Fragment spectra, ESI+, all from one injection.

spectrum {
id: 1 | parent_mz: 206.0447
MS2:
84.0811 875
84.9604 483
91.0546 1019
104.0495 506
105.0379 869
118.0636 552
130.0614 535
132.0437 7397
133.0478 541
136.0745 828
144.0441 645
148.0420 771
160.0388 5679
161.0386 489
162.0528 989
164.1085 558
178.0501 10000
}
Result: [M+H]+ of C10H7NO4, probably xanthurenic acid, O=C(O)c1cc(O)c2cccc(O)c2n1. Likely class: Quinolines and derivatives. RT 1.7 min.
Ranked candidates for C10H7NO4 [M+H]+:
0.73 xanthurenic acid, O=C(O)c1cc(O)c2cccc(O)c2n1
0.27 none of these
Fragment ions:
91.0546: C7H7+ (C3HNO4 lost)
104.0495: C7H6N+ (C3H2O4 lost)
132.0437: C8H6NO+ (C2H2O3 lost)
144.0441: C9H6NO+ (CH2O3 lost)
160.0388: C9H6NO2+ (CH2O2 lost)
178.0501: C9H8NO3+ (CO lost)

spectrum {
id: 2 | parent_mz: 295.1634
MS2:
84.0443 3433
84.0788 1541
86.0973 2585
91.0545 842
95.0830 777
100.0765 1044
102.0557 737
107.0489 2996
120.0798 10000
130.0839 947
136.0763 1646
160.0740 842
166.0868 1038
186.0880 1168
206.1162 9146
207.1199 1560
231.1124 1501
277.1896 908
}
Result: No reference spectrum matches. No formula scored well. Fragments with one fitting formula: 107.0489 C7H7O+, 91.0545 C7H7+, 84.0443 C4H6NO+. RT 1.6 min.

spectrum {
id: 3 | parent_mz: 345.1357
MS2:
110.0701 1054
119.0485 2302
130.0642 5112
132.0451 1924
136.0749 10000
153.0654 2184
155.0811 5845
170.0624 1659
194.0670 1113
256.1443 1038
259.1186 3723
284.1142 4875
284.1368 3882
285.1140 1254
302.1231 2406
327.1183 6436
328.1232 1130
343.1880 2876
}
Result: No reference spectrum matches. No formula scored well. Neutral losses: C2H4O2 to 285.1140. Fragments with one fitting formula: 155.0811 C7H11N2O2+, 153.0654 C7H9N2O2+. RT 1.7 min.

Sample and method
Species: Mus musculus
Mass spectrometer: maXis
Preparation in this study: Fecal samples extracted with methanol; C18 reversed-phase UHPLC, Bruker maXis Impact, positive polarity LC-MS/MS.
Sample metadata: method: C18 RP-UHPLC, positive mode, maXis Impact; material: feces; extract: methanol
Study: SEED Mouse Fecal
